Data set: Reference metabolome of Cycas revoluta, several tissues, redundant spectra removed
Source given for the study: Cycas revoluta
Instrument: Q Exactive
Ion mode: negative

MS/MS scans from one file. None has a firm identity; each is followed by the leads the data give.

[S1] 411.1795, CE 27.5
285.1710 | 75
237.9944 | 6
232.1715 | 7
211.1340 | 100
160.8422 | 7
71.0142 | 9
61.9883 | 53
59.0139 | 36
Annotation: Low-mass fragments fit 71.0142 C3H3O2-, 59.0139 C2H3O2-.

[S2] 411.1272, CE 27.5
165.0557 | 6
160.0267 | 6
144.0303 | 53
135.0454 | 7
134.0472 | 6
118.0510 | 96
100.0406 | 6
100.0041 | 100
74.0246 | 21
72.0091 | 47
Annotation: Likely N6-Threonylcarbamoyladenosine, CC(O)C(NC(=O)Nc1ncnc2c1ncn2C1OC(CO)C(O)C1O)C(=O)O (C15H20N6O8, [M-H]-). Class: Purine nucleosides. (p = 0.86).
Chance of each structure for C15H20N6O8 [M-H]-: N6-Threonylcarbamoyladenosine, CC(O)C(NC(=O)Nc1ncnc2c1ncn2C1OC(CO)C(O)C1O)C(=O)O: 0.86 | other: 0.14
Annotated peaks: 165.0557: C9H9O3- | 144.0303: C5H6NO4- (*C(=O)NC(C(=O)O)C(C)O) | 135.0454: C8H7O2- | 134.0472: C5H4N5- deprotonated adenine | 118.0510: C4H8NO3- (*NC(C(=O)O)C(C)O) | 100.0406: C4H6NO2- | 100.0041: C3H2NO3- | 74.0246: C2H4NO2- glycinate | 72.0091: C2H2NO2-

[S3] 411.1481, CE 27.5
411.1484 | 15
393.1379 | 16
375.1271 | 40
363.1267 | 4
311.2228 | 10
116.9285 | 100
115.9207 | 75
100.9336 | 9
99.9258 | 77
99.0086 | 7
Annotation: Losses from the precursor: H2O to 393.1379, 2 H2O to 375.1271. Low-mass fragments fit 99.0086 C4H3O3-.

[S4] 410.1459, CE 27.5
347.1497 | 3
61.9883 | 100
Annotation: Ion formula probably C19H24NO9-. (p = 0.77)

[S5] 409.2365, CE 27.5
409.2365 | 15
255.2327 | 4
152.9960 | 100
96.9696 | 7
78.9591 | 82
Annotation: Probably LPA 16:0, C19H39O7P, as [M-H]-. (p = 0.84).
Annotated peaks: 409.2365: C19H38O7P- precursor | 152.9960: C3H6O5P- | 96.9696: H2O4P- | 78.9591: O3P-

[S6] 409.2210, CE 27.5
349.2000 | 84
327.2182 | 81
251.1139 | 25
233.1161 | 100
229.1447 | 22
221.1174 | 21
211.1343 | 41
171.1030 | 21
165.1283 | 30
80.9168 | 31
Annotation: Losses from the precursor: C2H4O2 to 349.2000. Low-mass fragments fit 171.1030 C9H15O3-, 165.1283 C11H17O-.

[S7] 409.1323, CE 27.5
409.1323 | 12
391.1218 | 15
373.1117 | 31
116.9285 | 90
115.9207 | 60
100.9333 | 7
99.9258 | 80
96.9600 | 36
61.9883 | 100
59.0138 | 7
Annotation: Losses from the precursor: H2O to 391.1218, 2 H2O to 373.1117. Low-mass fragments fit 59.0138 C2H3O2-.

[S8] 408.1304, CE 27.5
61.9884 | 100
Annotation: Ion formula probably C19H22NO9-. (p = 0.71)

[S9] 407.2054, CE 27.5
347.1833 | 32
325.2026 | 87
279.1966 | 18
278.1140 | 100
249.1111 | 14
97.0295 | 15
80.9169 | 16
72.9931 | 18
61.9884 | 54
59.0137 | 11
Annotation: Low-mass fragments fit 97.0295 C5H5O2-, 72.9931 C2HO3-, 59.0137 C2H3O2-.

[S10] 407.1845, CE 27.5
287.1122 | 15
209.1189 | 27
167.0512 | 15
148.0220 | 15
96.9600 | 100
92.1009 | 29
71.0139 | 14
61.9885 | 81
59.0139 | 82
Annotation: Low-mass fragments fit 71.0139 C3H3O2-, 59.0139 C2H3O2-.

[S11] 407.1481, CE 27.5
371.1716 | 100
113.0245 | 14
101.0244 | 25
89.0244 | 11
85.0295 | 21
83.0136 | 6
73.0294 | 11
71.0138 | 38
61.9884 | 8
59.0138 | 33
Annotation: Ion formula probably C18H28ClO8-. (p = 0.83).
Annotated peaks: 371.1716: C18H27O8- loss of HCl | 113.0245: C5H5O3- | 101.0244: C4H5O3- | 89.0244: C3H5O3- | 85.0295: C4H5O2- | 83.0136: C4H3O2- | 73.0294: C3H5O2- | 71.0138: C3H3O2- | 59.0138: C2H3O2-

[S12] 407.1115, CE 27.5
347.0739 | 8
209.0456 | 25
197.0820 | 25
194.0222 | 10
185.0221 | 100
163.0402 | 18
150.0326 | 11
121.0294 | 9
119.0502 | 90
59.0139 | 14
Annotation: Candidate ion formulas, none certain: C16H24O10P- (94% of fragment height). Under C16H24O10P-: fragment formulas: 209.0456 C10H9O5-, 197.0820 C10H13O4-, 185.0221 C4H10O6P-, 163.0402 C9H7O3-, 121.0294 C7H5O2-, 119.0502 C8H7O-, 59.0139 C2H3O2-.

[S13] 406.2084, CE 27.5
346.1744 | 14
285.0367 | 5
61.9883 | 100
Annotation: Candidate ion formulas, none certain: C18H32NO9- (58% of fragment height).

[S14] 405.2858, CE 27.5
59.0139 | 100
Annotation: The ion is C21H41O7-. (p = 0.93).
Annotated peaks: 59.0139: C2H3O2-

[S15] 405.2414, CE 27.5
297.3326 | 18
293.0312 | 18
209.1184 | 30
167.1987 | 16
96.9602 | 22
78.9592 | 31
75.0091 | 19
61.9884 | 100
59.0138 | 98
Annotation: Low-mass fragments fit 75.0091 C2H3O3-, 59.0138 C2H3O2-.

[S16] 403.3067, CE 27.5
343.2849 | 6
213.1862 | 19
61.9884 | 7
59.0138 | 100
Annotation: Ion formula probably C22H43O6-. (p = 0.68).
Annotated peaks: 343.2849: C20H39O4- loss of C2H4O2 | 213.1862: C13H25O2- | 59.0138: C2H3O2-

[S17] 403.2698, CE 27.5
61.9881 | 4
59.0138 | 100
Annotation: Ion formula probably C21H39O7-. (p = 0.82).
Annotated peaks: 59.0138: C2H3O2-

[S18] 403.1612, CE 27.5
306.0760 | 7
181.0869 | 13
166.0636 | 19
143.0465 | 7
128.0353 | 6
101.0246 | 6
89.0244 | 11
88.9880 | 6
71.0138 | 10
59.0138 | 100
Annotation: Tentatively Dihydroconiferin, COc1cc(CCCO)ccc1OC1OC(CO)C(O)C(O)C1O or a related isomer (C16H24O8, [M+CH3COO]-). (p = 0.60).
Chance of each structure for C16H24O8 [M+CH3COO]-: Dihydroconiferin, COc1cc(CCCO)ccc1OC1OC(CO)C(O)C(O)C1O: 0.36 | COc1ccc(C(O)C(C)OC2OC(CO)C(O)C(O)C2O)cc1: 0.03 | other: 0.61
Annotated peaks: 181.0869: C10H13O3- | 166.0636: C9H10O3-• | 101.0246: C4H5O3- | 89.0244: C3H5O3- | 88.9880: C2HO4- | 71.0138: C3H3O2- | 59.0138: C2H3O2-

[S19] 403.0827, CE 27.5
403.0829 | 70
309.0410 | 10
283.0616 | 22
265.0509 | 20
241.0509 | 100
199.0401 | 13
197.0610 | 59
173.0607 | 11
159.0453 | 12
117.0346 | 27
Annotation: Candidate ion formulas, none certain: C23H15O7- (100% of fragment height). Top candidate: [M-H]- of C23H16O7. Under C23H15O7-: peaks explained: 309.0410 C17H9O6-, 283.0616 C16H11O5-, 265.0509 C16H9O4-, 241.0509 C14H9O4-, 199.0401 C12H7O3-, 197.0610 C13H9O2-, 173.0607 C11H9O2-, 159.0453 C10H7O2-, 117.0346 C8H5O-.

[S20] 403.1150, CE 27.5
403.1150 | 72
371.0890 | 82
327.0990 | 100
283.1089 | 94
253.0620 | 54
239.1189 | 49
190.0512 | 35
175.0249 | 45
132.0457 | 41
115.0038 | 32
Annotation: Ion C19H19N2O8-, likely [M-H]- of C19H20N2O8; structure open. (p = 0.90).
Annotated peaks: 403.1150: C19H19N2O8- precursor | 371.0890: C18H15N2O7- loss of CH4O | 327.0990: C17H15N2O5- loss of C2H4O3 | 283.1089: C16H15N2O3- | 253.0620: C14H9N2O3- | 239.1189: C15H15N2O- | 190.0512: C10H8NO3- | 175.0249: C6H7O6- | 132.0457: C8H6NO- | 115.0038: C4H3O4-

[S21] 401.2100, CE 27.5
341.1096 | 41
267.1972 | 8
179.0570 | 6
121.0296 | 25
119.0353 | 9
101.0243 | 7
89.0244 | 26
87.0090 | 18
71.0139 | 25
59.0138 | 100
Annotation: Low-mass fragments fit 119.0353 C4H7O4-, 101.0243 C4H5O3-, 89.0244 C3H5O3-, 87.0090 C3H3O3-, 71.0139 C3H3O2-, 59.0138 C2H3O2-. Possible markers: 89.0244 (lactate).

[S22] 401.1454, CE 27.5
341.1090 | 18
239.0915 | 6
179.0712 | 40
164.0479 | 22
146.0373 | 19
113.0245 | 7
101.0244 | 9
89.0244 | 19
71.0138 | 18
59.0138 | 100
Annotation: Tentatively coniferin, COc1cc(C=CCO)ccc1OC1OC(CO)C(O)C(O)C1O or a related isomer (C16H22O8, [M+CH3COO]-). Class: Organooxygen compounds. (p = 0.62).
Chance of each structure for C16H22O8 [M+CH3COO]-: coniferin, COc1cc(C=CCO)ccc1OC1OC(CO)C(O)C(O)C1O: 0.62 | COc1ccc(C=CCO)cc1OC1OC(CO)C(O)C(O)C1O: 0.03 | other: 0.35
Annotated peaks: 179.0712: C10H11O3- | 164.0479: C9H8O3-• | 146.0373: C9H6O2-• | 113.0245: C5H5O3- | 101.0244: C4H5O3- | 89.0244: C3H5O3- | 71.0138: C3H3O2- | 59.0138: C2H3O2-

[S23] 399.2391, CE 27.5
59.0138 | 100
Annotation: Ion formula probably C21H35O7-. (p = 0.53).
Chance of each structure for C21H36O7 [M-H]-: COC(=O)CCCCCCC1C(OC(C)=O)CC(OC2CCCCO2)C1CO: 0.13 | other: 0.87
Annotated peaks: 59.0138: C2H3O2-

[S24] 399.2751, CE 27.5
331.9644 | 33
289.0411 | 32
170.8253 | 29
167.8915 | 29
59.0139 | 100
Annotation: Ion C22H39O6-, likely [M-H]- of C22H40O6; structure open. Much of the strong signal is not assigned to this ion.

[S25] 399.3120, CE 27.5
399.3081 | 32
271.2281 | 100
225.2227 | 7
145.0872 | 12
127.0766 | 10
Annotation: Ion C23H43O5-, likely [M-H]- of C23H44O5; structure open. Class: Fatty Acyls. (p = 0.72).
Annotated peaks: 399.3081: C23H43O5- precursor | 271.2281: C16H31O3- | 225.2227: C15H29O- | 145.0872: C7H13O3- | 127.0766: C7H11O2-

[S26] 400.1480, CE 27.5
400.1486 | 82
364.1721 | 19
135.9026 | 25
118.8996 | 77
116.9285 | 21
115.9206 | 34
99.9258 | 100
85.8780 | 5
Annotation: Likely chromium adduct ion: CrC18H33O4Cl-. (p = 0.57)

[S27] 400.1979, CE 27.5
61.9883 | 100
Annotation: The ion is C19H30NO8-. (p = 0.97)

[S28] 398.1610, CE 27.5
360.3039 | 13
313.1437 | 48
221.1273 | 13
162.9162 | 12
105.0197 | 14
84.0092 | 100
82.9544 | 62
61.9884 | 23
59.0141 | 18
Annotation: Ion formula probably C22H24NO6-. (p = 0.88).
Annotated peaks: 313.1437: C19H21O4- loss of C3H3NO2 | 105.0197: C3H5O4- | 84.0092: C3H2NO2- | 59.0141: C2H3O2-

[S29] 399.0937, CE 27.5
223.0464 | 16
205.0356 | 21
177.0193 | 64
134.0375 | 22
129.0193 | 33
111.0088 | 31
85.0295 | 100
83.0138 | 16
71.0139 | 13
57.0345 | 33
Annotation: Tentatively COc1cc(C=CC(=O)OC(C(=O)O)C(O)C(OC)C(O)C(=O)O)ccc1O or a related isomer (C17H20O11, [M-H]-). (p = 0.52).
Chance of each structure for C17H20O11 [M-H]-: COc1cc(C=CC(=O)OC(C(=O)O)C(O)C(OC)C(O)C(=O)O)ccc1O: 0.23 | other: 0.77
Annotated peaks: 223.0464: C7H11O8- | 205.0356: C7H9O7- | 177.0193: C9H5O4- | 134.0375: C8H6O2-• | 129.0193: C5H5O4- | 111.0088: C5H3O3- | 85.0295: C4H5O2- | 83.0138: C4H3O2- | 71.0139: C3H3O2- | 57.0345: C3H5O-

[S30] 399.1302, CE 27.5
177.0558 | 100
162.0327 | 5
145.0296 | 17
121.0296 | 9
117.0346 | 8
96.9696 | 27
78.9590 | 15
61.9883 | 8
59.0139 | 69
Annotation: Ion formula probably C18H23O10-. (p = 0.64).
Annotated peaks: 177.0558: C10H9O3- | 145.0296: C9H5O2- | 121.0296: C7H5O2- | 117.0346: C8H5O- | 59.0139: C2H3O2-

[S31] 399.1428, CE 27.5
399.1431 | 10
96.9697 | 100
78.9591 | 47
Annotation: Ion C15H28O10P-, likely [M-H]- of C15H29O10P; structure open. (p = 0.85).
Annotated peaks: 399.1431: C15H28O10P- precursor | 96.9697: H2O4P- | 78.9591: O3P-

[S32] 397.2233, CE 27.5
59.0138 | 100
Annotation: The ion is C21H33O7-. (p = 0.94).
Annotated peaks: 59.0138: C2H3O2-

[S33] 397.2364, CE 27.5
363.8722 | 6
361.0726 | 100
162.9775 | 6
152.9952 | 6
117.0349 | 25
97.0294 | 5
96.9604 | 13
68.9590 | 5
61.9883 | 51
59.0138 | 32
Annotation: Low-mass fragments fit 97.0294 C5H5O2-, 59.0138 C2H3O2-.

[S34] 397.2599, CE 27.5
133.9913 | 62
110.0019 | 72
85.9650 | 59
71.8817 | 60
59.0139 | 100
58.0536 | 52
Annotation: Ion formula probably C22H37O6-. Much of the strong signal is not assigned to this ion.
